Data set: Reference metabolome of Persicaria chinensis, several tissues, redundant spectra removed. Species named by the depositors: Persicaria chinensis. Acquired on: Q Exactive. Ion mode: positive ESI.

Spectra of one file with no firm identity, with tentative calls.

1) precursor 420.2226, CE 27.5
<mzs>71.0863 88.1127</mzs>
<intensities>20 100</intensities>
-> By mass alone: 88.1127 C5H14N+. Ranked ion formulas (unconfirmed): C19H34NO9+, score 0.26.

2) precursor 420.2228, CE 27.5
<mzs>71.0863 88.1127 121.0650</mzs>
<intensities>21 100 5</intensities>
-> Ranked ion formulas (unconfirmed): C19H34NO9+, score 0.54. Assuming C19H34NO9+: fragment formulas: 121.0650 C8H9O+, 71.0863 C5H11+.

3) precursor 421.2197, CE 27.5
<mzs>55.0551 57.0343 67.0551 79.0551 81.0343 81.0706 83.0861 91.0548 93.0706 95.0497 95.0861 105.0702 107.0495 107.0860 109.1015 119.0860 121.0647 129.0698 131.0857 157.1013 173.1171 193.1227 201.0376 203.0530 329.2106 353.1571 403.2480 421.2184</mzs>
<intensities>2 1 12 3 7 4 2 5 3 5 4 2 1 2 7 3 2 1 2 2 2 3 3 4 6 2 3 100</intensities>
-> Neutral losses: C5H8 to 353.1571. By mass alone: 173.1171 C9H17O3+, 157.1013 C12H13+, 131.0857 C10H11+, 129.0698 C10H9+, 121.0647 C8H9O+, 119.0860 C9H11+, 109.1015 C8H13+, 107.0860 C8H11+, 107.0495 C7H7O+, 105.0702 C8H9+, 95.0861 C7H11+, 95.0497 C6H7O+, 91.0548 C7H7+, 83.0861 C6H11+. Possible markers: 91.0548 (benzyl or tropylium).

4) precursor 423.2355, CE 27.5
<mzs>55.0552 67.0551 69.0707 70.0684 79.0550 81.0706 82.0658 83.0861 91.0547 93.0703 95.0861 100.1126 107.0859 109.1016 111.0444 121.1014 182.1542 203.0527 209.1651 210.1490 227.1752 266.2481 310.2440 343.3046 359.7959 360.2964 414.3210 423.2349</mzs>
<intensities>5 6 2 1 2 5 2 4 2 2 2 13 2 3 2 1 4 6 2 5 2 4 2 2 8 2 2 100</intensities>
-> Best ion formula, uncertain: C21H36NaO7+.

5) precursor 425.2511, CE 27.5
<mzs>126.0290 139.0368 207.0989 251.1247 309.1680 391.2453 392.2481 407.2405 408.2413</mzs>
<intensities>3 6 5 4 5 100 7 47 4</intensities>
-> Neutral losses: H2O to 407.2405. Ranked ion formulas (unconfirmed): C21H38NaO7+, score 0.68. Top candidate: [M+Na]+ of C21H38O7. Assuming C21H38NaO7+: fragment formulas: 407.2405 C21H36NaO6+, 309.1680 C15H26NaO5+, 207.0989 C10H16NaO3+, 139.0368 C5H8NaO3+.

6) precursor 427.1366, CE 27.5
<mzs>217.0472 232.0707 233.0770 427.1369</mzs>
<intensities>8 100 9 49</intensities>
<annotation>"C10H10NaO4+" "C11H13NaO4+•" "" "C21H24NaO8+ precursor"</annotation>
-> Best ion formula, uncertain: C21H24NaO8+. Estimated probability 0.65.
Ranked candidates for C21H24O8 [M+Na]+: Nitidanin, COc1cc(C2Oc3cc(C=CCO)cc(OC)c3OC2CO)cc(OC)c1O (10%); COc1cc(C(=O)C(CO)Oc2c(OC)cc(C=CCO)cc2OC)ccc1O (10%); none of these (80%)

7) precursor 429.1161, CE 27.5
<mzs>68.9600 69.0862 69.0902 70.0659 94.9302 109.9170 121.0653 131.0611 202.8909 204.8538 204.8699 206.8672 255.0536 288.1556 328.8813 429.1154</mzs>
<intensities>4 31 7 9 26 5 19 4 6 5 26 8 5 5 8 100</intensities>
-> By mass alone: 131.0611 C8H7N2+, 121.0653 C8H9O+.

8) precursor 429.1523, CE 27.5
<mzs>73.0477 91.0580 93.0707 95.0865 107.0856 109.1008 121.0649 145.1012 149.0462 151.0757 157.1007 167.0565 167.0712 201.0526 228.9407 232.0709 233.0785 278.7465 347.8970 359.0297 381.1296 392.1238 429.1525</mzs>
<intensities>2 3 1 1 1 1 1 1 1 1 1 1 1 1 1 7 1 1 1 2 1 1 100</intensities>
<annotation>"" "" "C7H9+" "C7H11+" "C8H11+" "C8H13+" "C8H9O+" "C11H13+" "" "C9H11O2+" "C12H13+" "" "C9H11O3+" "C10H10NaO3+" "" "C11H13NaO4+•" "C11H14NaO4+" "" "" "" "" "" "C21H26NaO8+ precursor"</annotation>
-> Best ion formula, uncertain: C21H26NaO8+. Estimated probability 0.80.

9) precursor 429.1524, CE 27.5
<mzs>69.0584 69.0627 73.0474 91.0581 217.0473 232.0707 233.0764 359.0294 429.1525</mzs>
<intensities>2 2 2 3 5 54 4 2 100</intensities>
<annotation>"" "" "" "" "C10H10NaO4+" "C11H13NaO4+•" "" "" "C21H26NaO8+ precursor"</annotation>
-> Tentatively COc1cc(C(O)C(CO)Oc2c(OC)cc(C=CCO)cc2OC)ccc1O (C21H26O8, [M+Na]+). Estimated probability 0.58.
Ranked candidates for C21H26O8 [M+Na]+: COc1cc(C(O)C(CO)Oc2c(OC)cc(C=CCO)cc2OC)ccc1O (58%); COc1ccc(C(O)C(CO)Oc2c(OC)cc(C=CCO)cc2OC)cc1O (4%); none of these (38%)

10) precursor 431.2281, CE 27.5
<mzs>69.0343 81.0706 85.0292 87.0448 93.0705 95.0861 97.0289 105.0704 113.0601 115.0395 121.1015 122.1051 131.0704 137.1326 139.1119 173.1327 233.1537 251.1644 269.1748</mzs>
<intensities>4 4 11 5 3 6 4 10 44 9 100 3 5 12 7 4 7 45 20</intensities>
<annotation>"C4H5O+" "" "C4H5O2+" "C4H7O2+" "" "C7H11+" "" "C8H9+" "C6H9O2+" "C5H7O3+" "C9H13+" "" "C6H11O3+" "C10H17+" "C9H15O+" "" "C15H21O2+" "C15H23O3+" "C15H25O4+"</annotation>
-> C21H35O9+; most likely C21H34O9 as [M+H]+. No structure assigned. Estimated probability 0.82.

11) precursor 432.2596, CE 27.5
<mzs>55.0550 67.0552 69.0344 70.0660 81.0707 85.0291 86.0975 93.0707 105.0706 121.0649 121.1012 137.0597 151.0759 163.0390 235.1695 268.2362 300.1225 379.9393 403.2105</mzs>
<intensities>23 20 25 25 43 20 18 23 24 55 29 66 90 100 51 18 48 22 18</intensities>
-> By mass alone: 151.0759 C9H11O2+, 121.1012 C9H13+, 121.0649 C8H9O+.

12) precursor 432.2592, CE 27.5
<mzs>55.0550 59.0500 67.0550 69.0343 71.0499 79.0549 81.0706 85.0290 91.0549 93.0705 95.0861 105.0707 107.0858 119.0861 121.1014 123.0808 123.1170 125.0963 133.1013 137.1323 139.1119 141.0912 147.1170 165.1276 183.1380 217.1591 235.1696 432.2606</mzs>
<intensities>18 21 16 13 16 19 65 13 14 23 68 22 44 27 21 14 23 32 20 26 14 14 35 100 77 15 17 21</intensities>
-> Ranked ion formulas (unconfirmed): C21H38NO8+, score 0.66. Assuming C21H38NO8+: main product ions: 235.1696 C15H23O2+, 217.1591 C15H21O+, 183.1380 C11H19O2+, 165.1276 C11H17O+, 147.1170 C11H15+, 141.0912 C8H13O2+, 139.1119 C9H15O+, 137.1323 C10H17+, 133.1013 C10H13+, 125.0963 C8H13O+, 123.1170 C9H15+, 123.0808 C8H11O+, 121.1014 C9H13+, 119.0861 C9H11+, 107.0858 C8H11+, 105.0707 C8H9+, 95.0861 C7H11+, 93.0705 C7H9+, 91.0549 C7H7+, 85.0290 C4H5O2+, 81.0706 C6H9+, 79.0549 C6H7+, 71.0499 C4H7O+, 69.0343 C4H5O+, 67.0550 C5H7+, 59.0500 C3H7O+, 55.0550 C4H7+.

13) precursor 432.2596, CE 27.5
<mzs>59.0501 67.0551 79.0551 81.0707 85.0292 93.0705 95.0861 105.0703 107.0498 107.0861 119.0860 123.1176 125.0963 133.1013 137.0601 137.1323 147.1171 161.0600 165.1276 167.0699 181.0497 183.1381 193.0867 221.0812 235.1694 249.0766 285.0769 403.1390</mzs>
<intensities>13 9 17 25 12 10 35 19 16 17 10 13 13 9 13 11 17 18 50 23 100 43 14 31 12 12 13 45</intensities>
<annotation>"C3H7O+" "C5H7+" "C6H7+" "C6H9+" "C4H5O2+" "C7H9+" "C7H11+" "C8H9+" "C7H7O+" "C8H11+" "C9H11+" "C9H15+" "C8H13O+" "C10H13+" "C8H9O2+" "C10H17+" "C11H15+" "C10H9O2+" "C11H17O+" "C9H11O3+" "C9H9O4+" "C11H19O2+" "C11H13O3+" "C12H13O4+" "C15H23O2+" "" "" ""</annotation>
-> Best ion formula, uncertain: C21H38NO8+. Estimated probability 0.59.

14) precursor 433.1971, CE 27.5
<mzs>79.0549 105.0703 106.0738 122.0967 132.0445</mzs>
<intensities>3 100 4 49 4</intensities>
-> Ranked ion formulas (unconfirmed): C22H29N2O7+, score 0.83. Top candidate: [M+H]+ of C22H28N2O7. Assuming C22H29N2O7+: fragments: 122.0967 C8H12N+, 105.0703 C8H9+.

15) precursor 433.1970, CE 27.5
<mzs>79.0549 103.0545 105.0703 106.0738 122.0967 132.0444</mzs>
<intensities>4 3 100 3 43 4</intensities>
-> Ranked ion formulas (unconfirmed): C22H29N2O7+, score 0.69. Top candidate: [M+H]+ of C22H28N2O7. Assuming C22H29N2O7+: fragments: 132.0444 C8H6NO+, 122.0967 C8H12N+, 105.0703 C8H9+.
